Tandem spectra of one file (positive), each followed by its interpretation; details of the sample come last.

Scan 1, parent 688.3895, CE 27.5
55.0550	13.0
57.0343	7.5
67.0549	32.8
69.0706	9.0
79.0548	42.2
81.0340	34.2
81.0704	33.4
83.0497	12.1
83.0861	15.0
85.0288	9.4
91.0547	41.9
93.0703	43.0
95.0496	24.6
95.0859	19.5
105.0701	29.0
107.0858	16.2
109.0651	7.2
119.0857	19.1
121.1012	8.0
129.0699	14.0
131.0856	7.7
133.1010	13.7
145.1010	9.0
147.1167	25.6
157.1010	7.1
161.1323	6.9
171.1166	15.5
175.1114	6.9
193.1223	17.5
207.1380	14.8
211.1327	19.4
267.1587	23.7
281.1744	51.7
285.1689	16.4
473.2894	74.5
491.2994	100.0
Ion C34H58NO13+, likely [M+NH4]+ of C34H54O13; structure open. (p = 0.88).
Peak formulas, by exact mass: 491.2994 C28H43O7+; 285.1689 C15H25O5+; 281.1744 C16H25O4+; 267.1587 C15H23O4+; 211.1327 C12H19O3+; 207.1380 C13H19O2+; 193.1223 C12H17O2+; 175.1114 C12H15O+; 171.1166 C13H15+; 161.1323 C12H17+; 157.1010 C12H13+; 147.1167 C11H15+; 145.1010 C11H13+; 133.1010 C10H13+; 131.0856 C10H11+; 129.0699 C10H9+; 121.1012 C9H13+; 119.0857 C9H11+; 109.0651 C7H9O+; 107.0858 C8H11+; 105.0701 C8H9+; 95.0859 C7H11+; 95.0496 C6H7O+; 93.0703 C7H9+; 91.0547 C7H7+; 85.0288 C4H5O2+; 83.0861 C6H11+; 83.0497 C5H7O+; 81.0704 C6H9+; 81.0340 C5H5O+; 79.0548 C6H7+; 69.0706 C5H9+; 67.0549 C5H7+; 57.0343 C3H5O+; 55.0550 C4H7+

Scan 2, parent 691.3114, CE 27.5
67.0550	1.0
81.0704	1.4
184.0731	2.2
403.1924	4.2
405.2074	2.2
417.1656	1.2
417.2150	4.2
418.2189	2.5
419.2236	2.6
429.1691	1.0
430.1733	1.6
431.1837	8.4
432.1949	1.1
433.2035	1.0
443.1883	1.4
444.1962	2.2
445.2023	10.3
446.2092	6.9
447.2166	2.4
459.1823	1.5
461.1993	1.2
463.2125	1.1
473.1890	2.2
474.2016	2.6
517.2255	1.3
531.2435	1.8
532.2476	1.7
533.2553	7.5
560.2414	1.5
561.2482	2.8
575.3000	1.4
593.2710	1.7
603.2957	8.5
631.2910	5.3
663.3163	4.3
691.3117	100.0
Mass differences fit CO to 663.3163, C2H4O2 to 631.2910. By mass alone: 81.0704 C6H9+, 67.0550 C5H7+.

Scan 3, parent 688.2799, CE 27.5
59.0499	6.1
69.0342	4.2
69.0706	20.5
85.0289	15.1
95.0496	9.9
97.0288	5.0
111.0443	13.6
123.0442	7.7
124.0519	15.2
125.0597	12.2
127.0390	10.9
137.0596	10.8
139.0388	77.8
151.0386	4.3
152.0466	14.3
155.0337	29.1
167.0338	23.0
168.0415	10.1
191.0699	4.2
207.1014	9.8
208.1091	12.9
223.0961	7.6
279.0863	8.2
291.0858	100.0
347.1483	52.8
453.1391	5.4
Ion formula probably C31H46NO16+. (p = 0.81).
Peak formulas, by exact mass: 453.1391 C21H25O11+; 347.1483 C19H23O6+; 291.0858 C15H15O6+; 279.0863 C14H15O6+; 223.0961 C12H15O4+; 208.1091 C12H16O3+•; 207.1014 C12H15O3+; 191.0699 C11H11O3+; 168.0415 C8H8O4+•; 167.0338 C8H7O4+; 155.0337 C7H7O4+; 152.0466 C8H8O3+•; 151.0386 C8H7O3+; 139.0388 C7H7O3+; 137.0596 C8H9O2+; 127.0390 C6H7O3+; 125.0597 C7H9O2+; 124.0519 C7H8O2+•; 123.0442 C7H7O2+; 111.0443 C6H7O2+; 97.0288 C5H5O2+; 95.0496 C6H7O+; 85.0289 C4H5O2+; 69.0706 C5H9+; 69.0342 C4H5O+; 59.0499 C3H7O+

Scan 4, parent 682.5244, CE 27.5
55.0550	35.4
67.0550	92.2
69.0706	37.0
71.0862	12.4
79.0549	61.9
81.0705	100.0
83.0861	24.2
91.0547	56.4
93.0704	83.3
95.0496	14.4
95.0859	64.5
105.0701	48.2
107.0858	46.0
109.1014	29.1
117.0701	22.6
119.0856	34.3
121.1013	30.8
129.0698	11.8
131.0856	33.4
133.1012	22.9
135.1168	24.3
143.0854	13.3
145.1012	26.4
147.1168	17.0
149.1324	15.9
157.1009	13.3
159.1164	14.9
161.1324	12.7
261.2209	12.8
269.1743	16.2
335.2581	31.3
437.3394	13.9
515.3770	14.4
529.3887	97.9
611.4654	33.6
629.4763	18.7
Formula candidates: C39H72NO8+ (88% of fragment height). Top candidate: [M+H]+ of C39H71NO8. Assuming C39H72NO8+: assigned ions: 629.4763 C39H65O6+, 611.4654 C39H63O5+, 335.2581 C21H35O3+, 269.1743 C15H25O4+, 261.2209 C18H29O+, 161.1324 C12H17+, 159.1164 C12H15+, 157.1009 C12H13+, 149.1324 C11H17+, 147.1168 C11H15+, 145.1012 C11H13+, 143.0854 C11H11+, 135.1168 C10H15+, 133.1012 C10H13+, 131.0856 C10H11+, 129.0698 C10H9+, 121.1013 C9H13+, 119.0856 C9H11+, 117.0701 C9H9+, 109.1014 C8H13+, 107.0858 C8H11+, 105.0701 C8H9+, 95.0859 C7H11+, 95.0496 C6H7O+, 93.0704 C7H9+, 91.0547 C7H7+, 83.0861 C6H11+, 81.0705 C6H9+, 79.0549 C6H7+, 71.0862 C5H11+, 69.0706 C5H9+, 67.0550 C5H7+, 55.0550 C4H7+.

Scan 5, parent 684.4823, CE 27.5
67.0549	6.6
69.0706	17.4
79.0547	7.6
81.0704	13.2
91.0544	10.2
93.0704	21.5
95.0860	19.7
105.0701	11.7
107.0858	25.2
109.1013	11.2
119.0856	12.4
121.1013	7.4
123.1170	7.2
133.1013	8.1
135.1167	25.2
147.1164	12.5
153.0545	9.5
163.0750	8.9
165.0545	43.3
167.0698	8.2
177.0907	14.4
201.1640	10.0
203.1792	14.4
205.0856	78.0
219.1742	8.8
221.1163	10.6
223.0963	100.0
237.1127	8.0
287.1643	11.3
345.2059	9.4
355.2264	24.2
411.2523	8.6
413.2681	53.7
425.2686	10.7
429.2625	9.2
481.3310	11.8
Ion formula probably C41H66NO7+. (p = 0.80).
Peak formulas, by exact mass: 481.3310 C31H45O4+; 429.2625 C26H37O5+; 425.2686 C27H37O4+; 413.2681 C26H37O4+; 411.2523 C26H35O4+; 355.2264 C23H31O3+; 345.2059 C21H29O4+; 287.1643 C18H23O3+; 237.1127 C13H17O4+; 223.0963 C12H15O4+; 219.1742 C15H23O+; 205.0856 C12H13O3+; 203.1792 C15H23+; 201.1640 C15H21+; 177.0907 C11H13O2+; 167.0698 C9H11O3+; 165.0545 C9H9O3+; 163.0750 C10H11O2+; 153.0545 C8H9O3+; 147.1164 C11H15+; 135.1167 C10H15+; 133.1013 C10H13+; 123.1170 C9H15+; 121.1013 C9H13+; 119.0856 C9H11+; 109.1013 C8H13+; 107.0858 C8H11+; 105.0701 C8H9+; 95.0860 C7H11+; 93.0704 C7H9+; 91.0544 C7H7+; 81.0704 C6H9+; 79.0547 C6H7+; 69.0706 C5H9+; 67.0549 C5H7+

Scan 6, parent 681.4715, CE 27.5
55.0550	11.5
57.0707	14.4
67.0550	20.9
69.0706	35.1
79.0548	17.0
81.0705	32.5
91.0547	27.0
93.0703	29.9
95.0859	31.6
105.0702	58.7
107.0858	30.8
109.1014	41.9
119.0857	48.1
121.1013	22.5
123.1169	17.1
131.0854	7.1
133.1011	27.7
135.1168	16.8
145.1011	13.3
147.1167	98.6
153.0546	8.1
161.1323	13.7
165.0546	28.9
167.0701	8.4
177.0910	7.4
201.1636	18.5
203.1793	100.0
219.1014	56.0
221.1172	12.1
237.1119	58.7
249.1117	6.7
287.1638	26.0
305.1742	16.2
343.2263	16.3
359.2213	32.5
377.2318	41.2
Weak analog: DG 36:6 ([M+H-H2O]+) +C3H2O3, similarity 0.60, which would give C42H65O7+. Formula candidates: C42H65O7+ (100% of fragment height). Top candidate: [M+H]+ of C42H64O7. Assuming C42H65O7+: peaks explained: 377.2318 C22H33O5+, 359.2213 C22H31O4+, 343.2263 C22H31O3+, 305.1742 C18H25O4+, 287.1638 C18H23O3+, 249.1117 C14H17O4+, 237.1119 C13H17O4+, 221.1172 C13H17O3+, 219.1014 C13H15O3+, 203.1793 C15H23+, 201.1636 C15H21+, 177.0910 C11H13O2+, 167.0701 C9H11O3+, 165.0546 C9H9O3+, 161.1323 C12H17+, 153.0546 C8H9O3+, 147.1167 C11H15+, 145.1011 C11H13+, 135.1168 C10H15+, 133.1011 C10H13+, 131.0854 C10H11+, 123.1169 C9H15+, 121.1013 C9H13+, 119.0857 C9H11+, 109.1014 C8H13+, 107.0858 C8H11+, 105.0702 C8H9+, 95.0859 C7H11+, 93.0703 C7H9+, 91.0547 C7H7+, 81.0705 C6H9+, 79.0548 C6H7+, 69.0706 C5H9+, 67.0550 C5H7+, 57.0707 C4H9+, 55.0550 C4H7+.

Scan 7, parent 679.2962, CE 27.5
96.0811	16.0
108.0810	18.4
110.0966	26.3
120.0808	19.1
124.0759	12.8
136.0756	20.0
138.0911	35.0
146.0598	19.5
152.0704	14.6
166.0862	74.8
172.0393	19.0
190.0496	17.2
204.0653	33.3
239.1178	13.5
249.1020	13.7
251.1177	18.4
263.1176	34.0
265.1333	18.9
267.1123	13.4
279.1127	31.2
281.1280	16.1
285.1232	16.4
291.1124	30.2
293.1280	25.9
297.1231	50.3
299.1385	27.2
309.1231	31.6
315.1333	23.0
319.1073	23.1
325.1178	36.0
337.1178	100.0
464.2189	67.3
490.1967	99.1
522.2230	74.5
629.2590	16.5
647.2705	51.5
[M+H]+ of C35H42N4O10; best candidate, uncertain: Hv-NCC-1, COC(=O)C1C(=O)c2c([nH]c(Cc3[nH]c(C=O)c(C)c3CCO)c2C)C1c1[nH]c(CC2NC(=O)C(C(O)CO)=C2C)c(C)c1CCC(=O)O. Likely class: Tetrapyrroles and derivatives. (p = 0.58).
Peak formulas, by exact mass: 647.2705 C34H39N4O9+; 629.2590 C34H37N4O8+; 522.2230 C28H32N3O7+; 490.1967 C27H28N3O6+; 464.2189 C26H30N3O5+; 337.1178 C19H17N2O4+; 325.1178 C18H17N2O4+; 319.1073 C19H15N2O3+; 315.1333 C17H19N2O4+; 309.1231 C18H17N2O3+; 299.1385 C17H19N2O3+; 297.1231 C17H17N2O3+; 293.1280 C18H17N2O2+; 291.1124 C18H15N2O2+; 285.1232 C16H17N2O3+; 281.1280 C17H17N2O2+; 279.1127 C17H15N2O2+; 267.1123 C16H15N2O2+; 265.1333 C17H17N2O+; 263.1176 C17H15N2O+; 251.1177 C16H15N2O+; 249.1020 C16H13N2O+; 239.1178 C15H15N2O+; 204.0653 C11H10NO3+; 190.0496 C10H8NO3+; 172.0393 C10H6NO2+; 166.0862 C9H12NO2+; 152.0704 C8H10NO2+; 146.0598 C9H8NO+; 138.0911 C8H12NO+; 136.0756 C8H10NO+; 124.0759 C7H10NO+; 120.0808 C8H10N+; 110.0966 C7H12N+; 108.0810 C7H10N+; 96.0811 C6H10N+
Candidates for C35H42N4O10 [M+H]+, with the chance of each: 0.58 Hv-NCC-1, COC(=O)C1C(=O)c2c([nH]c(Cc3[nH]c(C=O)c(C)c3CCO)c2C)C1c1[nH]c(CC2NC(=O)C(C(O)CO)=C2C)c(C)c1CCC(=O)O; 0.42 something else

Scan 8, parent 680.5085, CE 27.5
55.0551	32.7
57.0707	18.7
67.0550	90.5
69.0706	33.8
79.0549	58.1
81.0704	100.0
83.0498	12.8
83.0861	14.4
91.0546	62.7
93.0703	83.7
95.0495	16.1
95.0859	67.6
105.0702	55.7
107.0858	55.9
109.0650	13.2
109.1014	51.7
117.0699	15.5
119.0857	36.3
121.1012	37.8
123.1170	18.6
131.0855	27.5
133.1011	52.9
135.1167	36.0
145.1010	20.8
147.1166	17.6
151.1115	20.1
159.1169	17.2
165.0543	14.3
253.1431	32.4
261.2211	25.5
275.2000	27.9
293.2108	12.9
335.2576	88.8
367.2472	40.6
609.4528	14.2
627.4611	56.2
Ion formula probably C39H70NO8+.
Peak formulas, by exact mass: 627.4611 C39H63O6+; 609.4528 C39H61O5+; 367.2472 C21H35O5+; 335.2576 C21H35O3+; 293.2108 C18H29O3+; 275.2000 C18H27O2+; 261.2211 C18H29O+; 253.1431 C14H21O4+; 165.0543 C9H9O3+; 159.1169 C12H15+; 151.1115 C10H15O+; 147.1166 C11H15+; 145.1010 C11H13+; 135.1167 C10H15+; 133.1011 C10H13+; 131.0855 C10H11+; 123.1170 C9H15+; 121.1012 C9H13+; 119.0857 C9H11+; 117.0699 C9H9+; 109.1014 C8H13+; 109.0650 C7H9O+; 107.0858 C8H11+; 105.0702 C8H9+; 95.0859 C7H11+; 95.0495 C6H7O+; 93.0703 C7H9+; 91.0546 C7H7+; 83.0861 C6H11+; 83.0498 C5H7O+; 81.0704 C6H9+; 79.0549 C6H7+; 69.0706 C5H9+; 67.0550 C5H7+; 57.0707 C4H9+; 55.0551 C4H7+

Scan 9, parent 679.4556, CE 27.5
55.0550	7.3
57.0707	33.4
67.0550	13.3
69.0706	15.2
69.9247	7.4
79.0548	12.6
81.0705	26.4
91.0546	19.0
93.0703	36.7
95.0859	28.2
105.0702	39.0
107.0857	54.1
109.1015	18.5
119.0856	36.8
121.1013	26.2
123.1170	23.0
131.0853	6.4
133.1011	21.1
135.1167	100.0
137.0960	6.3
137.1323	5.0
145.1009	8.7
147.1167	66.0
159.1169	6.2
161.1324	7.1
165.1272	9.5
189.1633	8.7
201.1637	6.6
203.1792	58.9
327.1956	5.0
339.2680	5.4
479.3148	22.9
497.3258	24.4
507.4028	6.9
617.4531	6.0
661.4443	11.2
Formula candidates: C42H63O7+ (95% of fragment height). Top candidate: [M+H]+ of C42H62O7. Assuming C42H63O7+: peaks explained: 661.4443 C42H61O6+, 497.3258 C31H45O5+, 479.3148 C31H43O4+, 339.2680 C24H35O+, 327.1956 C21H27O3+, 203.1792 C15H23+, 201.1637 C15H21+, 189.1633 C14H21+, 165.1272 C11H17O+, 161.1324 C12H17+, 159.1169 C12H15+, 147.1167 C11H15+, 145.1009 C11H13+, 137.1323 C10H17+, 137.0960 C9H13O+, 135.1167 C10H15+, 133.1011 C10H13+, 131.0853 C10H11+, 123.1170 C9H15+, 121.1013 C9H13+, 119.0856 C9H11+, 109.1015 C8H13+, 107.0857 C8H11+, 105.0702 C8H9+, 95.0859 C7H11+, 93.0703 C7H9+, 91.0546 C7H7+, 81.0705 C6H9+, 79.0548 C6H7+, 69.0706 C5H9+, 67.0550 C5H7+, 57.0707 C4H9+, 55.0550 C4H7+.

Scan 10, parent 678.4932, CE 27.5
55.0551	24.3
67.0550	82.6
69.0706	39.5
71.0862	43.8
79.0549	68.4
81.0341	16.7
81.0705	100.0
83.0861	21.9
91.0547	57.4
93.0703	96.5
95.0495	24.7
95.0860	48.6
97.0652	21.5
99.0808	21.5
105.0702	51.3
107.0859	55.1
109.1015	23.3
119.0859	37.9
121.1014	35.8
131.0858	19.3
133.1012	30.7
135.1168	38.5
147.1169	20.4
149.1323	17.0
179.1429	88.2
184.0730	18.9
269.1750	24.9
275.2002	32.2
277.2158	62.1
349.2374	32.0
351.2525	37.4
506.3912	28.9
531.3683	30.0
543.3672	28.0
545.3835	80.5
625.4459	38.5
Formula candidates: C39H68NO8+ (100% of fragment height). Assuming C39H68NO8+: peaks explained: 625.4459 C39H61O6+, 545.3835 C33H53O6+, 531.3683 C32H51O6+, 351.2525 C21H35O4+, 349.2374 C21H33O4+, 277.2158 C18H29O2+, 275.2002 C18H27O2+, 269.1750 C15H25O4+, 179.1429 C12H19O+, 149.1323 C11H17+, 147.1169 C11H15+, 135.1168 C10H15+, 133.1012 C10H13+, 131.0858 C10H11+, 121.1014 C9H13+, 119.0859 C9H11+, 109.1015 C8H13+, 107.0859 C8H11+, 105.0702 C8H9+, 99.0808 C6H11O+, 97.0652 C6H9O+, 95.0860 C7H11+, 95.0495 C6H7O+, 93.0703 C7H9+, 91.0547 C7H7+, 83.0861 C6H11+, 81.0705 C6H9+, 81.0341 C5H5O+, 79.0549 C6H7+, 71.0862 C5H11+, 69.0706 C5H9+, 67.0550 C5H7+, 55.0551 C4H7+.

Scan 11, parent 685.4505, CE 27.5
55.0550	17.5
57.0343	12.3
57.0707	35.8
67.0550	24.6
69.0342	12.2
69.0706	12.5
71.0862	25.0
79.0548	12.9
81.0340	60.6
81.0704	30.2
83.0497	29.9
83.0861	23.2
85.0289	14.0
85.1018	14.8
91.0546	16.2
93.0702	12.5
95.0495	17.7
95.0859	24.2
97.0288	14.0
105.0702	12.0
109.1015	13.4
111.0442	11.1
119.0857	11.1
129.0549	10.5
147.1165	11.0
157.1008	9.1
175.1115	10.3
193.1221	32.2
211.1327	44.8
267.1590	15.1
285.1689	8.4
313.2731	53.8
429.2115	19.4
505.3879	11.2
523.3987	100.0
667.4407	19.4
Ion formula probably C37H65O11+. (p = 0.63).
Peak formulas, by exact mass: 667.4407 C37H63O10+; 523.3987 C31H55O6+; 505.3879 C31H53O5+; 429.2115 C21H33O9+; 313.2731 C19H37O3+; 285.1689 C15H25O5+; 267.1590 C15H23O4+; 211.1327 C12H19O3+; 193.1221 C12H17O2+; 175.1115 C12H15O+; 157.1008 C12H13+; 147.1165 C11H15+; 129.0549 C6H9O3+; 119.0857 C9H11+; 111.0442 C6H7O2+; 109.1015 C8H13+; 105.0702 C8H9+; 97.0288 C5H5O2+; 95.0859 C7H11+; 95.0495 C6H7O+; 93.0702 C7H9+; 91.0546 C7H7+; 85.1018 C6H13+; 85.0289 C4H5O2+; 83.0861 C6H11+; 83.0497 C5H7O+; 81.0704 C6H9+; 81.0340 C5H5O+; 79.0548 C6H7+; 71.0862 C5H11+; 69.0706 C5H9+; 69.0342 C4H5O+; 67.0550 C5H7+; 57.0707 C4H9+; 57.0343 C3H5O+; 55.0550 C4H7+

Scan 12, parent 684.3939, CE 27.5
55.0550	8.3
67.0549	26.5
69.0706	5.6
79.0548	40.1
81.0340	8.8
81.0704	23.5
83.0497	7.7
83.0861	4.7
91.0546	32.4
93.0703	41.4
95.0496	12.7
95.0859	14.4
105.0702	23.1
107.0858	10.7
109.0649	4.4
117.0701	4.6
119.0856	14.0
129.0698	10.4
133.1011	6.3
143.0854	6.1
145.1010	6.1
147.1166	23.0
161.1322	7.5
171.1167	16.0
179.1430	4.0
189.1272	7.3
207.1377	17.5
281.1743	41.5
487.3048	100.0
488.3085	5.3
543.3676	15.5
Ion C35H58NO12+, likely [M+NH4]+ of C35H54O12; structure open. (p = 0.76).
Peak formulas, by exact mass: 543.3676 C33H51O6+; 487.3048 C29H43O6+; 281.1743 C16H25O4+; 207.1377 C13H19O2+; 189.1272 C13H17O+; 179.1430 C12H19O+; 171.1167 C13H15+; 161.1322 C12H17+; 147.1166 C11H15+; 145.1010 C11H13+; 143.0854 C11H11+; 133.1011 C10H13+; 129.0698 C10H9+; 119.0856 C9H11+; 117.0701 C9H9+; 109.0649 C7H9O+; 107.0858 C8H11+; 105.0702 C8H9+; 95.0859 C7H11+; 95.0496 C6H7O+; 93.0703 C7H9+; 91.0546 C7H7+; 83.0861 C6H11+; 83.0497 C5H7O+; 81.0704 C6H9+; 81.0340 C5H5O+; 79.0548 C6H7+; 69.0706 C5H9+; 67.0549 C5H7+; 55.0550 C4H7+

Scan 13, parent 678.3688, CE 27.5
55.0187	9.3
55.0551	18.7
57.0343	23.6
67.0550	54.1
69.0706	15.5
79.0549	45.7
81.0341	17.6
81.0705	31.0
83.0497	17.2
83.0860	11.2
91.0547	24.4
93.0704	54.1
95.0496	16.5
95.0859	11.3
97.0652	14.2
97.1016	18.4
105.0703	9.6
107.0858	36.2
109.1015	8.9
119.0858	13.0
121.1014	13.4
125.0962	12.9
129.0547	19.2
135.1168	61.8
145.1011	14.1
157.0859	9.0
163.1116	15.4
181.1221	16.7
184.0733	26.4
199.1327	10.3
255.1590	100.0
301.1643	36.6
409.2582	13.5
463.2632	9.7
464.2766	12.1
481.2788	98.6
A weak lead: MGDG 23:4;O4, C32H52O14, [M+NH4]+. (p = 0.53).
Peak formulas, by exact mass: 481.2788 C26H41O8+; 464.2766 C26H40O7+•; 409.2582 C23H37O6+; 301.1643 C15H25O6+; 255.1590 C14H23O4+; 199.1327 C11H19O3+; 184.0733 C9H12O4+•; 181.1221 C11H17O2+; 163.1116 C11H15O+; 157.0859 C8H13O3+; 145.1011 C11H13+; 135.1168 C10H15+; 129.0547 C6H9O3+; 125.0962 C8H13O+; 121.1014 C9H13+; 119.0858 C9H11+; 109.1015 C8H13+; 107.0858 C8H11+; 105.0703 C8H9+; 97.1016 C7H13+; 97.0652 C6H9O+; 95.0859 C7H11+; 95.0496 C6H7O+; 93.0704 C7H9+; 91.0547 C7H7+; 83.0860 C6H11+; 83.0497 C5H7O+; 81.0705 C6H9+; 81.0341 C5H5O+; 79.0549 C6H7+; 69.0706 C5H9+; 67.0550 C5H7+; 57.0343 C3H5O+; 55.0551 C4H7+; 55.0187 C3H3O+

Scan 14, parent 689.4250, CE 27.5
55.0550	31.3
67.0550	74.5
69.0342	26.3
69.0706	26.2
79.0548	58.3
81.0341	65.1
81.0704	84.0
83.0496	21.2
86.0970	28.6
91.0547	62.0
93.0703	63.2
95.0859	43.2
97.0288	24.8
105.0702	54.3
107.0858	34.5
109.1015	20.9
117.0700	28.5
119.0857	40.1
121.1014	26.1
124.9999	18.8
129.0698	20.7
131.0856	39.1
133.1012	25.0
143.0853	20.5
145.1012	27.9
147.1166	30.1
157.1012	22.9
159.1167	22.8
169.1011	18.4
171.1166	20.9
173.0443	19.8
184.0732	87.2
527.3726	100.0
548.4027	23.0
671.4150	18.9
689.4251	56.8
Mass differences fit H2O to 671.4150, C6H10O5 to 527.3726. By mass alone: 171.1166 C13H15+, 169.1011 C13H13+, 159.1167 C12H15+, 157.1012 C12H13+, 147.1166 C11H15+, 145.1012 C11H13+, 143.0853 C11H11+, 133.1012 C10H13+, 131.0856 C10H11+, 129.0698 C10H9+, 121.1014 C9H13+, 119.0857 C9H11+, 117.0700 C9H9+, 109.1015 C8H13+, 107.0858 C8H11+, 105.0702 C8H9+, 97.0288 C5H5O2+, 95.0859 C7H11+, 93.0703 C7H9+, 91.0547 C7H7+, 86.0970 C5H12N+, 83.0496 C5H7O+, 81.0704 C6H9+, 81.0341 C5H5O+, 79.0548 C6H7+, 69.0706 C5H9+, 69.0342 C4H5O+, 67.0550 C5H7+. Commonly read as 91.0547 (benzyl or tropylium), though other structures fit.

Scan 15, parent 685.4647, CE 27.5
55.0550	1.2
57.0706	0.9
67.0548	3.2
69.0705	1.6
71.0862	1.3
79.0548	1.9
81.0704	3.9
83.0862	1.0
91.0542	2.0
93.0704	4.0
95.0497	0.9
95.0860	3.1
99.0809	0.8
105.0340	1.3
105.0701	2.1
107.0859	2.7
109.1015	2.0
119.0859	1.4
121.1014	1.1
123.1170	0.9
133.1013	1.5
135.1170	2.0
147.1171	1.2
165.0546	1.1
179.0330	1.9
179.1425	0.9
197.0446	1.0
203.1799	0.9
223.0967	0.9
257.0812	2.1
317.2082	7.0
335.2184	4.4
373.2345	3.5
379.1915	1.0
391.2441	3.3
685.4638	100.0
Ion C39H66NaO8+, likely [M+Na]+ of C39H66O8; structure open. (p = 0.78).
Peak formulas, by exact mass: 685.4638 precursor; 373.2345 C21H34NaO4+; 335.2184 C18H32NaO4+; 317.2082 C18H30NaO3+; 257.0812 C15H13O4+; 223.0967 C12H15O4+; 203.1799 C15H23+; 197.0446 C9H9O5+; 179.1425 C12H19O+; 165.0546 C9H9O3+; 147.1171 C11H15+; 135.1170 C10H15+; 133.1013 C10H13+; 123.1170 C9H15+; 121.1014 C9H13+; 119.0859 C9H11+; 109.1015 C8H13+; 107.0859 C8H11+; 105.0701 C8H9+; 105.0340 C7H5O+; 99.0809 C6H11O+; 95.0860 C7H11+; 95.0497 C6H7O+; 93.0704 C7H9+; 91.0542 C7H7+; 83.0862 C6H11+; 81.0704 C6H9+; 79.0548 C6H7+; 71.0862 C5H11+; 69.0705 C5H9+; 67.0548 C5H7+; 57.0706 C4H9+; 55.0550 C4H7+

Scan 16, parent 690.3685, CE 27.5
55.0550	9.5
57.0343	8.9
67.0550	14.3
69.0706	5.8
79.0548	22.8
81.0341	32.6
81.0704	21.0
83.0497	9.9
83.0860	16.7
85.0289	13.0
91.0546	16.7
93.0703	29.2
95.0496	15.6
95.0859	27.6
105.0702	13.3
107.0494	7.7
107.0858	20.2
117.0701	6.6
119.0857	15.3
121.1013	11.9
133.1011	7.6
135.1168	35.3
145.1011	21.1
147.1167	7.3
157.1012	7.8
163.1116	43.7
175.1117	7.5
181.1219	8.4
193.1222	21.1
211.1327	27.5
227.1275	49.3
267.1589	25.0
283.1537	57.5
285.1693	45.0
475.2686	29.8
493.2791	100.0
A weak lead: MGDG 24:5;O4, C33H52O14, [M+NH4]+. (p = 0.52).
Peak formulas, by exact mass: 493.2791 C27H41O8+; 285.1693 C15H25O5+; 283.1537 C15H23O5+; 267.1589 C15H23O4+; 227.1275 C12H19O4+; 211.1327 C12H19O3+; 193.1222 C12H17O2+; 181.1219 C11H17O2+; 175.1117 C12H15O+; 163.1116 C11H15O+; 157.1012 C12H13+; 147.1167 C11H15+; 145.1011 C11H13+; 135.1168 C10H15+; 133.1011 C10H13+; 121.1013 C9H13+; 119.0857 C9H11+; 117.0701 C9H9+; 107.0858 C8H11+; 107.0494 C7H7O+; 105.0702 C8H9+; 95.0859 C7H11+; 95.0496 C6H7O+; 93.0703 C7H9+; 91.0546 C7H7+; 85.0289 C4H5O2+; 83.0860 C6H11+; 83.0497 C5H7O+; 81.0704 C6H9+; 81.0341 C5H5O+; 79.0548 C6H7+; 69.0706 C5H9+; 67.0550 C5H7+; 57.0343 C3H5O+; 55.0550 C4H7+

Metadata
Organism listed for the study: Hypericum longistylum
MS platform: Q Exactive
Title: Reference metabolome of Hypericum longistylum, several tissues, redundant spectra removed
